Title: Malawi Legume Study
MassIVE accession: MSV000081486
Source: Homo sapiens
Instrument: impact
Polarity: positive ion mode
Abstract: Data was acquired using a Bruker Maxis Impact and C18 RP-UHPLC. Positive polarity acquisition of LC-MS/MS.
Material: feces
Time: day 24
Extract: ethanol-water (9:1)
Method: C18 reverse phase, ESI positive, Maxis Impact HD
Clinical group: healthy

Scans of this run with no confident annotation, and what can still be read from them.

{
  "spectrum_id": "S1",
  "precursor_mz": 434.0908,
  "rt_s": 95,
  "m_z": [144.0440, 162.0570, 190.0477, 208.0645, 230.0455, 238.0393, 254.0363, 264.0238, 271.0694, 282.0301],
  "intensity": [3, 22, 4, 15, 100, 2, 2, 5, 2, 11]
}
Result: Ranked ion formulas (unconfirmed): C20H20NO8S+ (score 0.32, explains 97%). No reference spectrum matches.

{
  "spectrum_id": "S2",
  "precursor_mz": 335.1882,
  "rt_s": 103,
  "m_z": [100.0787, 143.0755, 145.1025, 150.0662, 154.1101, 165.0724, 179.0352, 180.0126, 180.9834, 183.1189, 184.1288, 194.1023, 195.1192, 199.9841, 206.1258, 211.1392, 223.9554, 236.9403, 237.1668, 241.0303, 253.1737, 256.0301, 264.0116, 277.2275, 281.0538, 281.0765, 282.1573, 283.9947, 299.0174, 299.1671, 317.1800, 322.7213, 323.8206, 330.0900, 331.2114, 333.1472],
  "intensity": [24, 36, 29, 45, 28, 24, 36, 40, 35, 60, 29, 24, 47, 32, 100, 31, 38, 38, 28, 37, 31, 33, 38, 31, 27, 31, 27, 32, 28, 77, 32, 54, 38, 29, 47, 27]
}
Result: Ion formula probably C19H27O5+. This scan alone may not settle the call. Some main peaks are unassigned, so the spectrum may be mixed.

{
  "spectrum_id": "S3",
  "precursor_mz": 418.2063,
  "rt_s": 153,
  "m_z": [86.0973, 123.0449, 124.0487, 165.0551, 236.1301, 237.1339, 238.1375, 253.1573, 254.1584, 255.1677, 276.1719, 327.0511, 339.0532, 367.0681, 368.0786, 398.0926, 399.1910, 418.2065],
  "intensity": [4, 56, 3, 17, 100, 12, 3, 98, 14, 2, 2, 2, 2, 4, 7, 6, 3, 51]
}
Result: Ranked ion formulas (unconfirmed): C23H32NO4S+ (score 0.31, explains 75%); C19H32NO9+ (score 0.15, explains 72%). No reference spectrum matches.

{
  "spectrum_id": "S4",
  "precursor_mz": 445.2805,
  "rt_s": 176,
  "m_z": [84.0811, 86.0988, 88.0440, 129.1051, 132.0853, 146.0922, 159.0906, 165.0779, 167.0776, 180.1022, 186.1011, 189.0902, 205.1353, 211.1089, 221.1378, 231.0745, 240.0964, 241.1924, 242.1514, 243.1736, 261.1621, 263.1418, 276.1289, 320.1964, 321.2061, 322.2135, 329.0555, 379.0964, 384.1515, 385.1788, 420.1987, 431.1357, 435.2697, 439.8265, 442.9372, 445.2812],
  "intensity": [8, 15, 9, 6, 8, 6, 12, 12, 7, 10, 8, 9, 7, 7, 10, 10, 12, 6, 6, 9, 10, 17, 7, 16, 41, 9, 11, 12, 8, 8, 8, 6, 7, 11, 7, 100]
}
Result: Small ions: 86.0988 C5H12N+, 84.0811 C5H10N+. Often a marker: 86.0988 (leucine or isoleucine immonium), 84.0811 (lysine or pipecolate immonium); isomers are possible. Formula: undetermined. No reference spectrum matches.

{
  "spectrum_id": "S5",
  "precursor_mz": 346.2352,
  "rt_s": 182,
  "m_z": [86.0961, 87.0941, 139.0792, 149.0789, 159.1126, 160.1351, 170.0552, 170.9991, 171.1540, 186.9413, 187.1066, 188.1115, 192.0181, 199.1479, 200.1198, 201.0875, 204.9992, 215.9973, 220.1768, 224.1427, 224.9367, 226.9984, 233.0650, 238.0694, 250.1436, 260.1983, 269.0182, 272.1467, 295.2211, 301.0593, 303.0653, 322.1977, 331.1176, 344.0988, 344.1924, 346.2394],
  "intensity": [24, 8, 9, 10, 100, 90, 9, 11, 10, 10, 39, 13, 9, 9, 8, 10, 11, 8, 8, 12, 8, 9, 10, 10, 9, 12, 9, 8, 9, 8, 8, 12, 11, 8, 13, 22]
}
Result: Small ions: 86.0961 C5H12N+. Often a marker: 86.0961 (leucine or isoleucine immonium); isomers are possible. Ranked ion formulas (unconfirmed): C16H32N3O5+ (score 0.08, explains 56%). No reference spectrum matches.

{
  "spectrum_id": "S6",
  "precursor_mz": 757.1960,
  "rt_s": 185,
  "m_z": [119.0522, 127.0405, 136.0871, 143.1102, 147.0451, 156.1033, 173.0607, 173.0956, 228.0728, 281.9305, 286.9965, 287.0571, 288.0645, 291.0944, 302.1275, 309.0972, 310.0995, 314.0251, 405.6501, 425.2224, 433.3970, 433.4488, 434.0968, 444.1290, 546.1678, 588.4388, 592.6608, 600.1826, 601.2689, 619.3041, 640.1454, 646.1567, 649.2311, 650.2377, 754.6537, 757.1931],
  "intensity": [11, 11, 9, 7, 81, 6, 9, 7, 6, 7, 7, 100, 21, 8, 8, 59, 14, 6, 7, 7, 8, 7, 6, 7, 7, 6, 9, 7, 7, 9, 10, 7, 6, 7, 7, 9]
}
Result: Ion C36H37O18+, likely [M+H]+ of C36H36O18; structure open. Likely class: Flavonoids. (p = 0.79).
Candidates for C36H36O18 [M+H]+, with the chance of each: O=C(C=Cc1ccc(O)cc1)OC1C(Oc2c(-c3ccc(O)cc3)oc3cc(OC4OC(CO)C(O)C(O)C4O)cc(O)c3c2=O)OC(CO)C(O)C1O 10%; other 90%
Annotated peaks: m/z 127.0405 C6H7O3+; m/z 147.0451 C9H7O2+; m/z 173.0607 C11H9O2+; m/z 173.0956 C12H13O+; m/z 287.0571 C15H11O6+; m/z 291.0944 C8H19O11+; m/z 309.0972 C15H17O7+; m/z 757.1931 precursor

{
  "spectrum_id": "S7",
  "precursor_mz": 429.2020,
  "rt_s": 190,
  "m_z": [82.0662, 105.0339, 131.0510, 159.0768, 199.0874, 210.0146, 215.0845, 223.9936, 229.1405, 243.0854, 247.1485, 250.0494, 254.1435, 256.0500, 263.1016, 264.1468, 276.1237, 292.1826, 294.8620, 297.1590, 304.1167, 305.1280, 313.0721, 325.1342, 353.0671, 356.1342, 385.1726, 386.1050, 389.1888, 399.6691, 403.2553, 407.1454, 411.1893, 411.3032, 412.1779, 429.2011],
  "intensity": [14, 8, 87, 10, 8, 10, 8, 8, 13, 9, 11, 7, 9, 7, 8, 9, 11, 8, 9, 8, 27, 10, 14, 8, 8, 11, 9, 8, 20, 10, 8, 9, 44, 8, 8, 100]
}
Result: Mass differences fit H2O to 411.1893. Small ions: 82.0662 C5H8N+. Formula: undetermined. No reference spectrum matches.

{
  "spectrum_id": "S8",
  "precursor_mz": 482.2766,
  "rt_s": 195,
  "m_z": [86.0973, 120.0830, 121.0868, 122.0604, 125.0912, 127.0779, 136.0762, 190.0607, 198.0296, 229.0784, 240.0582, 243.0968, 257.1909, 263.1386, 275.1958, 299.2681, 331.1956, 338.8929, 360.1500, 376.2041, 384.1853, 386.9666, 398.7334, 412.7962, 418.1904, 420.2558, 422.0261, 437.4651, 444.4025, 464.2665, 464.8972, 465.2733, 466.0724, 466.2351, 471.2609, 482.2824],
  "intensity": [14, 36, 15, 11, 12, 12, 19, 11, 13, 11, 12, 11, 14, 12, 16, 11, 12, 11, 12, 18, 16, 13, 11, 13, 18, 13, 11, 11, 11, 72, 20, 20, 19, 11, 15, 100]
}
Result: Mass differences fit H2O to 464.2665. Small ions: 127.0779 C7H11O2+, 86.0973 C5H12N+. Often a marker: 86.0973 (leucine or isoleucine immonium); isomers are possible. Formula: undetermined. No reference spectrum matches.
